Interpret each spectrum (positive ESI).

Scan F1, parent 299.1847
m/z 77.0392 144 <C6H5+>, 93.0694 646 <C7H9+>, 105.0688 163, 119.0851 297 <C9H11+ (loss of C7H16O5)>, 121.1014 999 <C9H13+ (loss of C7H14O5)>, 131.0848 146 <C10H11+ (loss of C6H16O5)>, 137.1320 160 <C10H17+ (loss of C6H10O5)>, 161.1329 980 <C12H17+ (loss of C4H10O5)>, 177.1237 177, 183.0974 209.
ID: Tentative composition C16H27O5+. (p = 0.86). RT 205 s.
Chance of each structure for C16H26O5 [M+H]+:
Artemether, COC1OC2OC3(C)CCC4C(C)CCC(C1C)C24OO3 (0.30)
CC1(C)OC2CCC3(C)OC(=O)OCC3C2(C)CCC1O (0.04)
none of these (0.66)

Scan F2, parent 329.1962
m/z 79.0537 133 <C6H7+>, 81.0699 237 <C6H9+>, 93.0695 270 <C7H9+>, 95.0861 214 <C7H11+>, 107.0867 439, 121.0999 164, 147.1156 171, 149.1323 999 <C11H17+ (loss of C6H12O6)>, 150.1357 318, 189.1616 211.
ID: C17H29O6+; most likely C17H28O6 as [M+H]+. No structure assigned. A better scan would help confirm this. (p = 0.88). RT 229 s.

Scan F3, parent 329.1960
m/z 79.0548 117 <C6H7+>, 81.0712 38, 93.0702 155 <C7H9+>, 95.0859 66 <C7H11+>, 107.0856 352 <C8H11+>, 121.1015 146 <C9H13+>, 149.1322 999 <C11H17+ (loss of C6H12O6)>, 150.1348 93, 167.1431 56 <C11H19O+ (loss of C6H10O5)>, 189.1621 88.
ID: C17H29O6+; most likely C17H28O6 as [M+H]+. No structure assigned. Likely class: Carboxylic acids and derivatives. (p = 0.89). RT 231 s.

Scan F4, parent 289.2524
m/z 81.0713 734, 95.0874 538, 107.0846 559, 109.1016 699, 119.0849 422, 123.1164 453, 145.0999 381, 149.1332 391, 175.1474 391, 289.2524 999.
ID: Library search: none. No formula scored well. Small ions: 149.1332 C11H17+, 123.1164 C9H15+, 119.0849 C9H11+, 109.1016 C8H13+. RT 213 s.

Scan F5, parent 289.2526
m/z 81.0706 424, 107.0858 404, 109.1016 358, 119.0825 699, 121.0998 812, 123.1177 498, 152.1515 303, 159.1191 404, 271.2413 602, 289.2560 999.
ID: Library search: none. No formula scored well. Precursor loses H2O to 271.2413. Small ions: 123.1177 C9H15+, 109.1016 C8H13+, 107.0858 C8H11+, 81.0706 C6H9+. RT 214 s.

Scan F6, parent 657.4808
m/z 99.0819 86, 101.0957 120 <C6H13O+>, 115.0750 71 <C6H11O2+>, 117.0913 999 <C6H13O2+>, 175.1329 461 <C9H19O3+>, 176.1349 60, 233.1738 144 <C12H25O4+>, 291.2143 58, 654.2776 65, 655.3618 58.
ID: Tentatively PPG (11), CC(O)COC(C)COC(C)COC(C)COC(C)COC(C)COC(C)COC(C)COC(C)COC(C)COC(C)CO or a related isomer (C33H68O12, [M+H]+). A better scan would help confirm this. (p = 0.69). RT 233 s.
Chance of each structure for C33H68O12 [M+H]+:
PPG (11), CC(O)COC(C)COC(C)COC(C)COC(C)COC(C)COC(C)COC(C)COC(C)COC(C)COC(C)CO (0.27)
none of these (0.73)

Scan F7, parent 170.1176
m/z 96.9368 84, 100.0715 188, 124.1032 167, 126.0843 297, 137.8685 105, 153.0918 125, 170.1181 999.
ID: Tentative composition C9H16NO2+. RT 227 s.

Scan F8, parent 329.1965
m/z 81.0710 244, 83.0858 105 <C6H11+>, 93.0698 426 <C7H9+>, 95.0868 123, 107.0859 291 <C8H11+>, 121.1018 185 <C9H13+>, 147.1135 129, 149.1327 999 <C11H17+ (loss of C6H12O6)>, 150.1342 214, 189.1659 257.
ID: C17H29O6+; most likely C17H28O6 as [M+H]+. No structure assigned. A better scan would help confirm this. (p = 0.88). RT 228 s.

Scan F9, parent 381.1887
m/z 121.1033 49, 135.1172 28 <C10H15+>, 179.1453 30, 261.1453 37 <C14H22NaO3+ (loss of C4H8O4)>, 319.1552 29, 321.1680 235 <C16H26NaO5+ (loss of C2H4O2)>, 322.1754 65, 323.1451 63, 379.1719 42, 381.1884 999 <C18H30NaO7+ precursor>.
ID: C18H30NaO7+; most likely C18H30O7 as [M+Na]+. No structure assigned. A better scan would help confirm this. (p = 0.92). RT 206 s.
Chance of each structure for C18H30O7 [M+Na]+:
2-[6-(2,4-diacetyloxybutyl)-3-methyloxan-2-yl]ethyl acetate, CC(=O)OCCC(CC1CCC(C)C(CCOC(C)=O)O1)OC(C)=O (0.14)
none of these (0.86)

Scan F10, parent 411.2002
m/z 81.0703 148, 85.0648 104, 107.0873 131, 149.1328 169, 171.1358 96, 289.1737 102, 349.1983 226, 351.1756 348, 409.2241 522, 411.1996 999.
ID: Composition C19H32NaO8+; not identified further. A better scan would help confirm this. RT 229 s.

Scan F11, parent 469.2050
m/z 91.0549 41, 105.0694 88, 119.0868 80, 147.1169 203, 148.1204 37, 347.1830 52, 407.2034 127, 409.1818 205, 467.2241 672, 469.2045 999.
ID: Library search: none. No formula scored well. Small ions: 147.1169 C11H15+, 105.0694 C8H9+, 91.0549 C7H7+. RT 214 s.

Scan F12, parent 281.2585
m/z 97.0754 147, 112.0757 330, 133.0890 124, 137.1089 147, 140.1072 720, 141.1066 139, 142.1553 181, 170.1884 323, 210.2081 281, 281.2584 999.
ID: Tentative composition C17H33N2O+. RT 232 s.

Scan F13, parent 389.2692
m/z 93.0702 226 <C7H9+>, 107.0855 234 <C8H11+>, 147.1156 117, 149.1332 999 <C11H17+>, 150.1359 120, 325.2552 405, 335.2360 129 <C24H31O+ (loss of 3 H2O)>, 353.2476 221 <C24H33O2+ (loss of 2 H2O)>, 371.2564 510, 372.2582 130.
ID: Composition C24H37O4+; not identified further. A better scan would help confirm this. (p = 0.97). RT 233 s.
Chance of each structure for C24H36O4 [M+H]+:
3,12-Diketocholanic acid, CC(CCC(=O)O)C1CCC2C3CCC4CC(=O)CCC4(C)C3CC(=O)C12C (0.23)
9(11),(5beta)-Cholenic acid-3alpha-ol-12-one, CC(CCC(=O)O)C1CCC2C3CCC4CC(O)CCC4(C)C3=CC(=O)C12C (0.08)
none of these (0.69)

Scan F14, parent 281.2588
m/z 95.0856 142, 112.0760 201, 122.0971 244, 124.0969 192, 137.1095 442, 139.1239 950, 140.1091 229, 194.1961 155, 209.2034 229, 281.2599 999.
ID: Tentative composition C17H33N2O+. RT 235 s.

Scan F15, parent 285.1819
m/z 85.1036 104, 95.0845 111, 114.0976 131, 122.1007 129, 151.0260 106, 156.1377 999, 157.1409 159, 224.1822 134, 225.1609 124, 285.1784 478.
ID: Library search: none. No formula scored well. Precursor loses C2H4O2 to 225.1609. RT 237 s.

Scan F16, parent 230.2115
m/z 109.1035 15, 169.1570 15, 184.2072 37, 202.1763 20, 202.2164 593 <C12H28NO+ (loss of CO)>, 203.2170 61, 212.1995 238, 213.2076 32, 216.1864 15, 230.2116 999 <C13H28NO2+ precursor>.
ID: C13H28NO2+; most likely C13H27NO2 as [M+H]+. No structure assigned. A better scan would help confirm this. (p = 0.82). RT 238 s.

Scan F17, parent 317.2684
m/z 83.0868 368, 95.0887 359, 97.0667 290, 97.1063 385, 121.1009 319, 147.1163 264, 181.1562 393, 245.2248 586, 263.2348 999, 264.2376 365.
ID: Tentative composition C18H37O4+. RT 228 s.

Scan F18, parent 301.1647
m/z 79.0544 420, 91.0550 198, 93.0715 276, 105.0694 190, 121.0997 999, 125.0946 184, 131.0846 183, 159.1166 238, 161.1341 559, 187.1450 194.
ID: Composition C15H25O6+; not identified further. A better scan would help confirm this. Some main peaks are unassigned, so the spectrum may be mixed. RT 204 s.

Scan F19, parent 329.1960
m/z 79.0546 169 <C6H7+>, 81.0700 66 <C6H9+>, 93.0700 215 <C7H9+>, 95.0866 72 <C7H11+>, 107.0849 141 <C8H11+>, 121.1016 141 <C9H13+>, 149.1325 999 <C11H17+ (loss of C6H12O6)>, 150.1339 99, 189.1664 97, 209.1546 71 <C13H21O2+ (loss of C4H8O4)>.
ID: C17H29O6+; most likely C17H28O6 as [M+H]+. No structure assigned. (p = 0.87). RT 227 s.

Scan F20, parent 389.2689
m/z 93.0690 130 <C7H9+>, 107.0846 208 <C8H11+>, 121.1012 135 <C9H13+>, 147.1168 185 <C11H15+>, 149.1329 999 <C11H17+>, 325.2545 354, 353.2483 157 <C24H33O2+ (loss of 2 H2O)>, 371.2555 488, 372.2633 114, 387.2697 247.
ID: Composition C24H37O4+; not identified further. A better scan would help confirm this. (p = 0.97). RT 234 s.
Chance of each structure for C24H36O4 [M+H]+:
3,12-Diketocholanic acid, CC(CCC(=O)O)C1CCC2C3CCC4CC(=O)CCC4(C)C3CC(=O)C12C (0.23)
9(11),(5beta)-Cholenic acid-3alpha-ol-12-one, CC(CCC(=O)O)C1CCC2C3CCC4CC(O)CCC4(C)C3=CC(=O)C12C (0.08)
none of these (0.69)

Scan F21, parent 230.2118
m/z 85.0987 23, 86.0955 21 <C5H12N+ (loss of C8H16O2)>, 184.2045 67, 199.0613 21, 200.9703 23, 202.2168 519 <C12H28NO+ (loss of CO)>, 210.7837 30, 212.1997 217, 213.2079 28, 230.2108 999 <C13H28NO2+ precursor>.
ID: C13H28NO2+; most likely C13H27NO2 as [M+H]+. No structure assigned. A better scan would help confirm this. (p = 0.82). RT 236 s.

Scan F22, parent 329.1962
m/z 79.0549 130 <C6H7+>, 81.0703 72 <C6H9+>, 93.0696 176 <C7H9+>, 95.0856 33, 107.0857 289 <C8H11+>, 108.0889 34, 121.1026 94, 149.1319 999 <C11H17+ (loss of C6H12O6)>, 150.1364 134, 189.1654 41.
ID: C17H29O6+; most likely C17H28O6 as [M+H]+. No structure assigned. Likely class: Carboxylic acids and derivatives. (p = 0.89). RT 232 s.

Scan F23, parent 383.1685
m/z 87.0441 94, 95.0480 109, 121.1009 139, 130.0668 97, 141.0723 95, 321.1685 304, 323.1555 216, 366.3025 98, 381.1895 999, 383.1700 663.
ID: Composition C17H28NaO8+; not identified further. A better scan would help confirm this. RT 209 s.

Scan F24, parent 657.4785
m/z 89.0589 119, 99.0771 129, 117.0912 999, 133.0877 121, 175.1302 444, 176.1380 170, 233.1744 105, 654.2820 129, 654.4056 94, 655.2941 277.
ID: Likely PPG (11), CC(O)COC(C)COC(C)COC(C)COC(C)COC(C)COC(C)COC(C)COC(C)COC(C)COC(C)CO (C33H68O12, [M+H]+). Some main peaks are unassigned, so the spectrum may be mixed. RT 230 s.

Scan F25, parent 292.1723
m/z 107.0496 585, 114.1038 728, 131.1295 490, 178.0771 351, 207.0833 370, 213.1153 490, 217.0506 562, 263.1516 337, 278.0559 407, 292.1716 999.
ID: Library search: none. No formula scored well. Small ions: 131.1295 C5H15N4+, 107.0496 C7H7O+. RT 208 s.

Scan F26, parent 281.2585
m/z 95.0848 180 <C7H11+ (loss of C10H22N2O)>, 97.1022 186 <C7H13+ (loss of C10H20N2O)>, 112.0738 363, 122.0966 209 <C8H12N+ (loss of C9H21NO)>, 137.0990 277, 139.1248 199, 140.1063 999 <C8H14NO+ (loss of C9H19N)>, 170.1906 384 <C11H24N+ (loss of C6H9NO)>, 194.1916 214, 281.2584 772 <C17H33N2O+ precursor>.
ID: Tentative composition C17H33N2O+. (p = 0.53). RT 231 s.

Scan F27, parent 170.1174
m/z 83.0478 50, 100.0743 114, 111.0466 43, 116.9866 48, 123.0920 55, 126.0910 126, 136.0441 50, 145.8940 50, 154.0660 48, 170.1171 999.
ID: C9H16NO2+; most likely C9H15NO2 as [M+H]+. No structure assigned. RT 208 s.

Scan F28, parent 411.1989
m/z 93.0700 83 <C7H9+>, 107.0861 103 <C8H11+>, 149.1323 161 <C11H17+>, 171.1377 380 <C10H19O2+>, 269.1708 59, 349.1975 58 <C18H30NaO5+ (loss of CH2O3)>, 351.1808 224 <C19H27O6+ (loss of H5NaO2)>, 352.1896 92 <C19H28O6+•>, 409.2218 164, 411.1996 999 <C19H32NaO8+ precursor>.
ID: Tentative composition C19H32NaO8+. (p = 0.83). RT 227 s.

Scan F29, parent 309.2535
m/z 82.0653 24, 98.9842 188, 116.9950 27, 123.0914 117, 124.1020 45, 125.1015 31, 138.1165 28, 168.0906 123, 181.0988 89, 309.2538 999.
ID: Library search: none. No formula scored well. Small ions: 123.0914 C7H11N2+, 82.0653 C5H8N+. RT 235 s.

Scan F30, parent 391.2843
m/z 133.1019 99 <C10H13+>, 147.1162 106 <C11H15+>, 149.1329 130 <C11H17+>, 171.1371 195 <C10H19O2+>, 327.2675 228 <C23H35O+ (loss of CH2O2 + H2O)>, 337.2526 300 <C24H33O+ (loss of 3 H2O)>, 355.2626 999 <C24H35O2+ (loss of 2 H2O)>, 356.2646 186, 373.2771 340, 391.2824 399 <C24H39O4+ precursor>.
ID: C24H39O4+; most likely C24H38O4 as [M+H]+. No structure assigned. Likely class: Steroids and steroid derivatives. A better scan would help confirm this. (p = 0.71). RT 226 s.

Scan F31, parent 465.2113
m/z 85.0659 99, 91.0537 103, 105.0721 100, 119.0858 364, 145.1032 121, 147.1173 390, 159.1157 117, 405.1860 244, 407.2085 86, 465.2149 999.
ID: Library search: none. No formula scored well. Small ions: 147.1173 C11H15+, 119.0858 C9H11+, 91.0537 C7H7+. RT 211 s.

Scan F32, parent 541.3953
m/z 89.0588 104 <C4H9O2+ (*COC(C)CO)>, 117.0905 999 <C6H13O2+>, 133.0868 98 <C6H13O3+>, 157.1239 111, 175.1340 333, 176.1350 106, 202.2176 101, 225.1836 166, 233.1749 120 <C12H25O4+>, 539.2139 179.
ID: Likely PPG (9), CC(O)COC(C)COC(C)COC(C)COC(C)COC(C)COC(C)COC(C)COC(C)CO (C27H56O10, [M+H]+). Likely class: Organooxygen compounds. (p = 0.83). RT 206 s.
Chance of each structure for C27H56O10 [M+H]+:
PPG (9), CC(O)COC(C)COC(C)COC(C)COC(C)COC(C)COC(C)COC(C)COC(C)CO (0.83)
none of these (0.17)

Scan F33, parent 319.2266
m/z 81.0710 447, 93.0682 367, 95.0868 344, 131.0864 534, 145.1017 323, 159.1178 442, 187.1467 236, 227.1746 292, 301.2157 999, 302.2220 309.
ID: Composition C20H31O3+; not identified further. RT 204 s.

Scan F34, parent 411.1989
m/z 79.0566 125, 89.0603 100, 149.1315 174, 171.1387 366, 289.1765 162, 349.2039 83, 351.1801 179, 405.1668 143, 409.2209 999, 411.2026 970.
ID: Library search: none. No formula scored well. Small ions: 171.1387 C10H19O2+, 89.0603 C4H9O2+. RT 228 s.

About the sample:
Organism: Homo sapiens
Instrument: maXis
Method: maXis QTOF LC-MS
Title: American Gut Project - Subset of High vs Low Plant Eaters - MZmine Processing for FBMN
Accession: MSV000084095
